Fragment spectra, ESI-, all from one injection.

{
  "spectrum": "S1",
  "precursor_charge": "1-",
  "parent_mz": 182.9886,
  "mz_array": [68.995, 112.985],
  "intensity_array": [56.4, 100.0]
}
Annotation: Ion formula C3HF6O2-; adduct and structure open. RT 15.2 min. Collision energy 20.
Peak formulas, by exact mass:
112.985 C2F3O2- loss of CHF3
68.995 CF3- loss of C2HF3O2

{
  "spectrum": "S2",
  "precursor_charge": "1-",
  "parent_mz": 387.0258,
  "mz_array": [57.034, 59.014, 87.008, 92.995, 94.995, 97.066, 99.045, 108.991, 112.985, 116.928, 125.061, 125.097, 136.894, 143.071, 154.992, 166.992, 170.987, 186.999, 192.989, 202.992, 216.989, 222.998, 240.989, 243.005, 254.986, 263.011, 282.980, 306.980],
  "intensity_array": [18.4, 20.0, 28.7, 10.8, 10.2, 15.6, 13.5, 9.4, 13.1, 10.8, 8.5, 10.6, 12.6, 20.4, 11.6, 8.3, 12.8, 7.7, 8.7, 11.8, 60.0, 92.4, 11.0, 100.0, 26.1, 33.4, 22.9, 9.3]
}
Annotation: Unknown. The spectrum may be mixed. RT 14.9 min. Collision energy 35.

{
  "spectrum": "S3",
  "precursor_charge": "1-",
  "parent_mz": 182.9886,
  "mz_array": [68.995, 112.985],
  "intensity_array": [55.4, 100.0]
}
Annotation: Ion formula C3HF6O2-; adduct and structure open. RT 15.1 min. Collision energy 20.
Peak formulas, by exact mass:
112.985 C2F3O2- loss of CHF3
68.995 CF3- loss of C2HF3O2

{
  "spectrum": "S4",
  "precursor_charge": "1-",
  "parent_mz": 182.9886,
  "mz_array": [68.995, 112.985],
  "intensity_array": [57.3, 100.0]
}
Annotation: Ion formula C3HF6O2-; adduct and structure open. RT 14.9 min. Collision energy 20.
Peak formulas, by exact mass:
112.985 C2F3O2- loss of CHF3
68.995 CF3- loss of C2HF3O2

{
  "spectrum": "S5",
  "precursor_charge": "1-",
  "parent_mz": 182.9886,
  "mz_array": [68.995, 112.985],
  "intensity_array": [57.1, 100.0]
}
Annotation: Ion formula C3HF6O2-; adduct and structure open. Likely class: Organooxygen compounds. RT 14.7 min. Collision energy 20.
Peak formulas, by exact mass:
112.985 C2F3O2- loss of CHF3
68.995 CF3- loss of C2HF3O2

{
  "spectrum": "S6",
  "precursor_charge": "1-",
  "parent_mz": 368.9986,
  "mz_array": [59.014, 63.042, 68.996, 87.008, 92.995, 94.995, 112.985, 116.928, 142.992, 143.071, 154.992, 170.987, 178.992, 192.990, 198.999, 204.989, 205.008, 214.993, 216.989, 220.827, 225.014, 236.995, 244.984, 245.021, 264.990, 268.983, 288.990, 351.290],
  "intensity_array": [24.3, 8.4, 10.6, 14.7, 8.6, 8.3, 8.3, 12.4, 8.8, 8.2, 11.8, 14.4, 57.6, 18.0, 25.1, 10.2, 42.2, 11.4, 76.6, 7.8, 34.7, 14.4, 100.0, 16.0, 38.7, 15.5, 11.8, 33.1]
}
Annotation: Unassigned. The spectrum may be mixed. RT 15.1 min. Collision energy 35.

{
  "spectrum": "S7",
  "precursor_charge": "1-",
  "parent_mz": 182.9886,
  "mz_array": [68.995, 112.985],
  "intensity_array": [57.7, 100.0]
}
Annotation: Ion formula C3HF6O2-; adduct and structure open. RT 14.7 min. Collision energy 20.
Peak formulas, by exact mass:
112.985 C2F3O2- loss of CHF3
68.995 CF3- loss of C2HF3O2

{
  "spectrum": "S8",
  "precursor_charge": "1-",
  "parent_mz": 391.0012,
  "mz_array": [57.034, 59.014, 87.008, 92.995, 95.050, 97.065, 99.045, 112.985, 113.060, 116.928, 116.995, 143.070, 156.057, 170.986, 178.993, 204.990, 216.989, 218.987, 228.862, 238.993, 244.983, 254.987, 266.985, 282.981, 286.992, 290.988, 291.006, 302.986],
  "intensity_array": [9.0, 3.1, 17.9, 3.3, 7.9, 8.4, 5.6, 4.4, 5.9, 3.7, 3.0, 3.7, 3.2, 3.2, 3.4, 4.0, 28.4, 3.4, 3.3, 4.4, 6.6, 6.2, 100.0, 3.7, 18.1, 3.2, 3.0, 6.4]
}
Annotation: Unassigned. RT 15.2 min. Collision energy 35.

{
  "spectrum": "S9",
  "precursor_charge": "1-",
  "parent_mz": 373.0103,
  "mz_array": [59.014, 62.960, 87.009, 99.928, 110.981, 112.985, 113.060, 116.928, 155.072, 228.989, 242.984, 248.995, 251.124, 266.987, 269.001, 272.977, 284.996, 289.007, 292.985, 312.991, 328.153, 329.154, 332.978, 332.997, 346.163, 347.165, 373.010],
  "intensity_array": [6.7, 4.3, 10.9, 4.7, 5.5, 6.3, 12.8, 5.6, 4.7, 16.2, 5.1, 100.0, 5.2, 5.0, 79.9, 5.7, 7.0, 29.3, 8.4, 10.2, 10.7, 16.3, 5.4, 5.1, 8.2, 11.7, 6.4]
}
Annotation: No confident match or formula. RT 15.0 min. Collision energy 20.

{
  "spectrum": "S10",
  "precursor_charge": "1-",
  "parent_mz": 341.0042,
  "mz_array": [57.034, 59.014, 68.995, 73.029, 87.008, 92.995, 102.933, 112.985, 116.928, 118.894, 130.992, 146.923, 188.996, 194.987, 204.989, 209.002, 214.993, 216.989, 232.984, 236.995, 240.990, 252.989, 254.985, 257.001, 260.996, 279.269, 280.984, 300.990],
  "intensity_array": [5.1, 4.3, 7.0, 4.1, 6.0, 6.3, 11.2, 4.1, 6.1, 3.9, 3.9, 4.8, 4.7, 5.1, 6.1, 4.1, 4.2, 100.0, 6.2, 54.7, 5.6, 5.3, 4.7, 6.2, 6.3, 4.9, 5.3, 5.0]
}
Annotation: No annotation. RT 15.1 min. Collision energy 35.

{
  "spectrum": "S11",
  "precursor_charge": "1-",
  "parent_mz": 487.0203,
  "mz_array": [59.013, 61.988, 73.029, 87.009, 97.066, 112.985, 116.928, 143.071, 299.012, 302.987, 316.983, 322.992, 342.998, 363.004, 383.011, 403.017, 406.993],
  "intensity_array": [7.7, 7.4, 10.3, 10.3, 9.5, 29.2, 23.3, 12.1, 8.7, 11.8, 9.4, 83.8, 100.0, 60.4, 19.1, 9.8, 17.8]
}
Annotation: Not annotated. RT 14.8 min. Collision energy 20.

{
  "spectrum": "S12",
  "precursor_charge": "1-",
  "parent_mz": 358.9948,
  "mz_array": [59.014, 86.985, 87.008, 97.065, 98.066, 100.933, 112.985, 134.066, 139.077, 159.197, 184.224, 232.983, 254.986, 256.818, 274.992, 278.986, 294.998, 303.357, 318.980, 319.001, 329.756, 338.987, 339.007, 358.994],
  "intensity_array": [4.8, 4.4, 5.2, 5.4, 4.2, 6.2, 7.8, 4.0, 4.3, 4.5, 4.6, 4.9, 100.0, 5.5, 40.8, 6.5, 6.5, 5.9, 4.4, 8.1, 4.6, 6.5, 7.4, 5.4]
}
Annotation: Likely inorganic or metal-containing ion. This scan alone may not settle the call. RT 15.2 min. Collision energy 20.

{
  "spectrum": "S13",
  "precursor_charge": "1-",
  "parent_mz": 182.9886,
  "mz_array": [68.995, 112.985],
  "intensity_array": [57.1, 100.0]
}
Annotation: Ion formula C3HF6O2-; adduct and structure open. RT 15.0 min. Collision energy 20.
Peak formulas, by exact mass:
112.985 C2F3O2- loss of CHF3
68.995 CF3- loss of C2HF3O2

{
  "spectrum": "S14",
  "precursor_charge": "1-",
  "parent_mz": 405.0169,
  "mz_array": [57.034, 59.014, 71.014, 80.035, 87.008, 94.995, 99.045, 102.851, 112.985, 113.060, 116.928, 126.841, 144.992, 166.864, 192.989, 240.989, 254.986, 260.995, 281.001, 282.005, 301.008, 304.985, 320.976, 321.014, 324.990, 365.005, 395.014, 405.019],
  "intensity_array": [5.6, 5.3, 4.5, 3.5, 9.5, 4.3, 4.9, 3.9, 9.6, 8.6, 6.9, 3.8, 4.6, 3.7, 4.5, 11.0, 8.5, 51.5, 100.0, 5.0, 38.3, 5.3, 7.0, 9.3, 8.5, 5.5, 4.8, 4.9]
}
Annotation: Unassigned. RT 15.1 min. Collision energy 20.

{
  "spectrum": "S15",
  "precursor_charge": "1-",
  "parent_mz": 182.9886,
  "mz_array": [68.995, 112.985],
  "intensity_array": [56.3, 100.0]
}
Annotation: Ion formula C3HF6O2-; adduct and structure open. RT 15.0 min. Collision energy 20.
Peak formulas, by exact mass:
112.985 C2F3O2- loss of CHF3
68.995 CF3- loss of C2HF3O2

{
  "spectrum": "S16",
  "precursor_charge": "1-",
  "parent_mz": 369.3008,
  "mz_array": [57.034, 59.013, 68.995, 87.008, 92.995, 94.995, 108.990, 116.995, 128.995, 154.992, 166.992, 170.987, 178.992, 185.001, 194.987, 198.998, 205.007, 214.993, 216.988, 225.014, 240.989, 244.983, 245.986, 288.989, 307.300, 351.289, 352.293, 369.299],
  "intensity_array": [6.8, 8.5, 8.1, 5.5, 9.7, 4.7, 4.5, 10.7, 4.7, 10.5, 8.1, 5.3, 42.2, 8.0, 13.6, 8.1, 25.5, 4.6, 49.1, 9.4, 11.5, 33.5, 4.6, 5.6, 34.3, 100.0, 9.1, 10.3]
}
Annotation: Likely formula C22H42O4 ([M-H]-, ion C22H41O4-). Much of the strong signal is not assigned to this ion. The spectrum may be mixed. RT 14.9 min. Collision energy 45.

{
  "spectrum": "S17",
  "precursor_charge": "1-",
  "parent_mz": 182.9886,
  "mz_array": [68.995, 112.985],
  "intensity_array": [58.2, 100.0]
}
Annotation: Ion formula C3HF6O2-; adduct and structure open. RT 14.8 min. Collision energy 20.
Peak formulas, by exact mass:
112.985 C2F3O2- loss of CHF3
68.995 CF3- loss of C2HF3O2

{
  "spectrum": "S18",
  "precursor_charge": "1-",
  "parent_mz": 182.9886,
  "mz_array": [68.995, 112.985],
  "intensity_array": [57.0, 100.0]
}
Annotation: Ion formula C3HF6O2-; adduct and structure open. RT 15.3 min. Collision energy 20.
Peak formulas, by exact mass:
112.985 C2F3O2- loss of CHF3
68.995 CF3- loss of C2HF3O2

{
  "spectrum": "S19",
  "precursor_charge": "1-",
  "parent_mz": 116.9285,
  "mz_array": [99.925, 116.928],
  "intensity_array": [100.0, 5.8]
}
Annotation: Likely inorganic or metal-containing ion. This scan alone may not settle the call. RT 14.8 min. Collision energy 45.

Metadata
Species: Homo sapiens
Acquired on: Thermo Orbitrap Fusion Lumos Tribrid
Preparation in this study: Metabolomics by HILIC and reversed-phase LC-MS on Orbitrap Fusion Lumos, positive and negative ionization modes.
Run details: health: leukemia, short-term responder to CD19 CAR T therapy; treatment: rapamycin (mTOR inhibitor); method: reversed-phase negative mode; material: CAR-T cells
Data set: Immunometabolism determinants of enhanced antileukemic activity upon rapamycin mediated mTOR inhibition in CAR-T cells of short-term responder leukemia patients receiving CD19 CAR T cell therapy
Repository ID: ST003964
